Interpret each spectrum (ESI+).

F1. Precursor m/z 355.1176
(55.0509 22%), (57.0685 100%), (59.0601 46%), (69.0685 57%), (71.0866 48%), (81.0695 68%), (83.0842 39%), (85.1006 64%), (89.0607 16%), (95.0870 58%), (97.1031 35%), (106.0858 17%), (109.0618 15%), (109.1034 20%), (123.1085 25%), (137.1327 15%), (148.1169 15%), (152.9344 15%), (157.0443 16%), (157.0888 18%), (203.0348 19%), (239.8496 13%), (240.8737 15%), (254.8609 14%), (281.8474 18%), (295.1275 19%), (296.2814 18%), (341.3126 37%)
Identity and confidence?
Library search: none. No formula scored well. Small ions: 137.1327 C10H17+, 106.0858 C4H12NO2+, 85.1006 C6H13+, 81.0695 C6H9+, 59.0601 C2H7N2+. RT 854 s.

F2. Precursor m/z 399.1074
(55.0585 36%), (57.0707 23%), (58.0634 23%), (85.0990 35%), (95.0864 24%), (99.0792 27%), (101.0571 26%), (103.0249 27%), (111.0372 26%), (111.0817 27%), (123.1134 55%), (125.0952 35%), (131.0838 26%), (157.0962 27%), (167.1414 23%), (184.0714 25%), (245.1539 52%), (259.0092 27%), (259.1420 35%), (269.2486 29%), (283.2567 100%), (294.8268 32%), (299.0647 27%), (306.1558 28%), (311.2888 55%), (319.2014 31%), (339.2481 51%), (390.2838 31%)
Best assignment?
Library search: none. No formula scored well. Small ions: 57.0707 C4H9+. RT 856 s.

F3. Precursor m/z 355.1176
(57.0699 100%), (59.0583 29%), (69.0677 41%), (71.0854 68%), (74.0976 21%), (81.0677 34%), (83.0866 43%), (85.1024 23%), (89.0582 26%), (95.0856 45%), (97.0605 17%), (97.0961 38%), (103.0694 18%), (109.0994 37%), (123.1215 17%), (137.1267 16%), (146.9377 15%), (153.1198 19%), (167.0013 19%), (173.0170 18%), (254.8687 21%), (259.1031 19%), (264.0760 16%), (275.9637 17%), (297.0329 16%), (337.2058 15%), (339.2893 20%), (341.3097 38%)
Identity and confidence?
Tentative composition C20H19O6+. Much of the strong signal is not assigned to this ion. RT 857 s.

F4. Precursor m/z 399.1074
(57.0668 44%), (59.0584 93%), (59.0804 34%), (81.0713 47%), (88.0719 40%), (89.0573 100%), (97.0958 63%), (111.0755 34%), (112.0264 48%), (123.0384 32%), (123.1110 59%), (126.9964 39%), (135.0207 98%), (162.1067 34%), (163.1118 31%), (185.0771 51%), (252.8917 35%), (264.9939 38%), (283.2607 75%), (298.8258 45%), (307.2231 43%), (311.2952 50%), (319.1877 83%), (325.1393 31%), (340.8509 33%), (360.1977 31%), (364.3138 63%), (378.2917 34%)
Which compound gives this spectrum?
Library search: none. No formula scored well. Small ions: 163.1118 C11H15O+. RT 860 s.

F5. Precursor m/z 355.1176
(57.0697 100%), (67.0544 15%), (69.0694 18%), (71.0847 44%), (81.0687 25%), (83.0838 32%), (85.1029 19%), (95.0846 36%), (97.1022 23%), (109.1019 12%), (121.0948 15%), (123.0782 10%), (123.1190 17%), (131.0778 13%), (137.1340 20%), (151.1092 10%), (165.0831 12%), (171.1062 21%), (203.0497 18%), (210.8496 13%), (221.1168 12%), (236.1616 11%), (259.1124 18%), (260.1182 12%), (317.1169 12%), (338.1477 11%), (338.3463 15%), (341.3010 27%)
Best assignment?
Tentative composition C20H19O6+. RT 861 s.

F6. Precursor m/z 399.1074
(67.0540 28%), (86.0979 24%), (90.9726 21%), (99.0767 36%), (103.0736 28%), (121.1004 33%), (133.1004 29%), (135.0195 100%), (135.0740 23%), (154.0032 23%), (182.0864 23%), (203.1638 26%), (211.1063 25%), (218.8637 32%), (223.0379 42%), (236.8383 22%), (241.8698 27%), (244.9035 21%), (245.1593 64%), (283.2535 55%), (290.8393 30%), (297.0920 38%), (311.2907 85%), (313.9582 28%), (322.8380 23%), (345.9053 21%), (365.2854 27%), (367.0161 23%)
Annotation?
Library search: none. No formula scored well. Small ions: 133.1004 C10H13+, 121.1004 C9H13+, 67.0540 C5H7+. RT 863 s.

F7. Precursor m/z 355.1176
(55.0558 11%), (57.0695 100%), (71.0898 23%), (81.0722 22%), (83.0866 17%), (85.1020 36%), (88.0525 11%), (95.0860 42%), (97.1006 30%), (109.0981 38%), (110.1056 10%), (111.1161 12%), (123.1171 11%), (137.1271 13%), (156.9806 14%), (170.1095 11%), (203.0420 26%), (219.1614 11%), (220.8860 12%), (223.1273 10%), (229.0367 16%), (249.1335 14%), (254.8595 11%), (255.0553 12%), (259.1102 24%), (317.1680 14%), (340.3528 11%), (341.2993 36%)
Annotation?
Tentative composition C20H19O6+. Much of the strong signal is not assigned to this ion. RT 864 s.

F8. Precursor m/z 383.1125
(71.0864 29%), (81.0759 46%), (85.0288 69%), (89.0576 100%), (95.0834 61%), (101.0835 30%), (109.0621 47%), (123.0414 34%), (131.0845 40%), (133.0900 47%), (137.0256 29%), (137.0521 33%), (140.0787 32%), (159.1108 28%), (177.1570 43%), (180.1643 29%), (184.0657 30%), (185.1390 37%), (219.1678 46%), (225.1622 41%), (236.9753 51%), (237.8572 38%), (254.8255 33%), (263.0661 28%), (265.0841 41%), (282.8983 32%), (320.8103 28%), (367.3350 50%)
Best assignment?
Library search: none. No formula scored well. Small ions: 131.0845 C10H11+, 85.0288 C4H5O2+. RT 866 s.

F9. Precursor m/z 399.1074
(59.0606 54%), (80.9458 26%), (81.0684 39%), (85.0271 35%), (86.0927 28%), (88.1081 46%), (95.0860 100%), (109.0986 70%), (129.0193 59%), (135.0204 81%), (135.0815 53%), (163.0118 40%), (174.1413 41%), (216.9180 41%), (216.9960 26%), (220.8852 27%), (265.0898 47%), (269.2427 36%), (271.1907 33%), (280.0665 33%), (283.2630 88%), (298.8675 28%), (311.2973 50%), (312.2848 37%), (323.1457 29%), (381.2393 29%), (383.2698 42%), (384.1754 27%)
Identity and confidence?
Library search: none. No formula scored well. Small ions: 95.0860 C7H11+, 59.0606 C2H7N2+. RT 867 s.

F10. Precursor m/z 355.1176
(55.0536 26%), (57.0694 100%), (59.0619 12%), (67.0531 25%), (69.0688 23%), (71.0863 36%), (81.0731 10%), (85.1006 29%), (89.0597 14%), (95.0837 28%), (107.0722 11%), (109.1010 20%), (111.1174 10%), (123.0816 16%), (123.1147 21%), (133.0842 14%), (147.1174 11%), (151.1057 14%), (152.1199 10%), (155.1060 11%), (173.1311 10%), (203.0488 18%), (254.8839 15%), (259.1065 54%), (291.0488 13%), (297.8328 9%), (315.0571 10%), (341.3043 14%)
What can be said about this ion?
Tentative composition C20H19O6+. RT 868 s.

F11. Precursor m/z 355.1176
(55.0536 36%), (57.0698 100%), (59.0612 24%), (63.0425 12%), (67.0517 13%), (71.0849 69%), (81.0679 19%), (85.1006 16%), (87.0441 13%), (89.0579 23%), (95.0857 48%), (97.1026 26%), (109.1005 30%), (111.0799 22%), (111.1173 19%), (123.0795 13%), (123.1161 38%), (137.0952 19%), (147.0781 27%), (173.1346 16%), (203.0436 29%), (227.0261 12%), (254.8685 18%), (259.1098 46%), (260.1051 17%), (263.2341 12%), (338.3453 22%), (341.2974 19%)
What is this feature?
Tentative composition C20H19O6+. RT 871 s.

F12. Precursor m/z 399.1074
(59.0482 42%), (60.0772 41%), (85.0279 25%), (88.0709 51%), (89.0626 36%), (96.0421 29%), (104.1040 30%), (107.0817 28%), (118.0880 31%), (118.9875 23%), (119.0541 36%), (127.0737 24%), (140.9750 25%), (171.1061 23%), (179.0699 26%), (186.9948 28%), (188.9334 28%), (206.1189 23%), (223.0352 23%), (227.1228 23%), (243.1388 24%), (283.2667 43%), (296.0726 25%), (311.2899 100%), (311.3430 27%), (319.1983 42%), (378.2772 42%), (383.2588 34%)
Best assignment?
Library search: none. No formula scored well. Small ions: 85.0279 C4H5O2+, 59.0482 C3H7O+. RT 874 s.

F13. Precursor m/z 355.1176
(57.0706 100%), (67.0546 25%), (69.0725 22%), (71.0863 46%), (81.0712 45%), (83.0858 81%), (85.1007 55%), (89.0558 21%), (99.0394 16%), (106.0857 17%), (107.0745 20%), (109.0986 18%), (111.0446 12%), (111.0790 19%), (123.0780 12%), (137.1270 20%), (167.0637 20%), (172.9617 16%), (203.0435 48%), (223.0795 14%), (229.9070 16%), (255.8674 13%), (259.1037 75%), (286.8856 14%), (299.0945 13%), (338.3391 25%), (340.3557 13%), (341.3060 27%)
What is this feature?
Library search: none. No formula scored well. Small ions: 111.0446 C6H7O2+, 106.0857 C4H12NO2+, 85.1007 C6H13+, 83.0858 C6H11+, 71.0863 C5H11+, 67.0546 C5H7+, 57.0706 C4H9+. RT 875 s.

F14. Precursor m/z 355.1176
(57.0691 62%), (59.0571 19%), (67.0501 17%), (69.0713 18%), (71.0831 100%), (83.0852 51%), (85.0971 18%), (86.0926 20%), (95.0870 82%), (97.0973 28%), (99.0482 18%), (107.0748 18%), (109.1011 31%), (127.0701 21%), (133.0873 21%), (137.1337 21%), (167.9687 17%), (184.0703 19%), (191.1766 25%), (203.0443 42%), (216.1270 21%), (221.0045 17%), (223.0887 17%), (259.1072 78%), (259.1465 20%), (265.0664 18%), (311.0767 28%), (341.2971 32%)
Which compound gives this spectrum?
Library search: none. No formula scored well. Small ions: 109.1011 C8H13+, 83.0852 C6H11+, 57.0691 C4H9+. RT 882 s.

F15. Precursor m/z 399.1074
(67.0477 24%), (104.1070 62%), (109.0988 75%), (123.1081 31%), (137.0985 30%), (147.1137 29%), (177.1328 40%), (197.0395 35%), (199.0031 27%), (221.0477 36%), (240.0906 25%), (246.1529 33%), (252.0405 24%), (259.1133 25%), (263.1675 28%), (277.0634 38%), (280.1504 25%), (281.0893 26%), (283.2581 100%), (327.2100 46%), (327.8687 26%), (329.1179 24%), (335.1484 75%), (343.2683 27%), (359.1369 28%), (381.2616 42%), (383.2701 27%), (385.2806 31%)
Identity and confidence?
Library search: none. No formula scored well. Small ions: 104.1070 C5H14NO+. RT 884 s.

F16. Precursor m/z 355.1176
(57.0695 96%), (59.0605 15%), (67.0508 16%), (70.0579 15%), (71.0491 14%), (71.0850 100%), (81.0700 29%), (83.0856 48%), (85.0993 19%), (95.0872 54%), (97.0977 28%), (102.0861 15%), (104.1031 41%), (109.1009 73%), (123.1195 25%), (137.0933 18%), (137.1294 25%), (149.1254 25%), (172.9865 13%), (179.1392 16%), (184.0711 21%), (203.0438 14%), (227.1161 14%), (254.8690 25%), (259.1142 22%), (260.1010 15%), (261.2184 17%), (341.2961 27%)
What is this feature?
Tentative composition C20H19O6+. Much of the strong signal is not assigned to this ion. RT 885 s.

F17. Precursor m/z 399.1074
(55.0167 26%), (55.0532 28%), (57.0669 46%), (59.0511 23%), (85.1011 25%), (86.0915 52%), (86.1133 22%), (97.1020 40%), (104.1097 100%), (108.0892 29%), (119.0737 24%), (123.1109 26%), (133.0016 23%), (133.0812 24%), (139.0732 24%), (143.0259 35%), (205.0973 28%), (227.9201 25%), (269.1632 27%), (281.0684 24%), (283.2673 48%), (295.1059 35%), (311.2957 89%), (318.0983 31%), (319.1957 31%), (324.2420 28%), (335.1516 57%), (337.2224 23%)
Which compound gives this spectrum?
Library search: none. No formula scored well. Small ions: 85.1011 C6H13+, 55.0532 C4H7+, 55.0167 C3H3O+. RT 888 s.

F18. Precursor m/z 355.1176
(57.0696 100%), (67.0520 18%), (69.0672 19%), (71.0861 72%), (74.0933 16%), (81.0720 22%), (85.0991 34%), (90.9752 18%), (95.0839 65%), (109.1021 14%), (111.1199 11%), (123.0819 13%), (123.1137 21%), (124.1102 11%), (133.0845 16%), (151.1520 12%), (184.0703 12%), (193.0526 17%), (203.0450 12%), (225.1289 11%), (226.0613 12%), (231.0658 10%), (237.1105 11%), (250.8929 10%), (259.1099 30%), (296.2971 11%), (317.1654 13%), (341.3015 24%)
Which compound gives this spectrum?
Tentative composition C20H19O6+. Much of the strong signal is not assigned to this ion. RT 889 s.

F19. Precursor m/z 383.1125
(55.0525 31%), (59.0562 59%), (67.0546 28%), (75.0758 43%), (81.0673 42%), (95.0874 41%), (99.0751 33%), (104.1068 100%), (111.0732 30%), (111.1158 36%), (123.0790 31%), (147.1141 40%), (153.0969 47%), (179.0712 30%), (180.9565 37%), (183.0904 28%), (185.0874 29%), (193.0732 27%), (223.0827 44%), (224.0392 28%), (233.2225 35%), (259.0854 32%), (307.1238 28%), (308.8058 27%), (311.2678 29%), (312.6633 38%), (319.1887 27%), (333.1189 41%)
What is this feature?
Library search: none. No formula scored well. Small ions: 111.1158 C8H15+, 104.1068 C5H14NO+, 67.0546 C5H7+. RT 890 s.

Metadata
Organism or sample type: Homo sapiens
Mass spectrometer: 6520 Quadrupole Time-of-Flight LC/MS
Study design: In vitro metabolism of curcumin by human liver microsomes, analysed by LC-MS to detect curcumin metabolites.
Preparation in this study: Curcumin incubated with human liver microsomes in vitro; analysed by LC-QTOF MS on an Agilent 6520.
This injection: treatment: curcumin; setting: in vitro incubation; material: human liver microsomes
Dataset: curcumin metabolite by human liver microsomes in vitro
Repository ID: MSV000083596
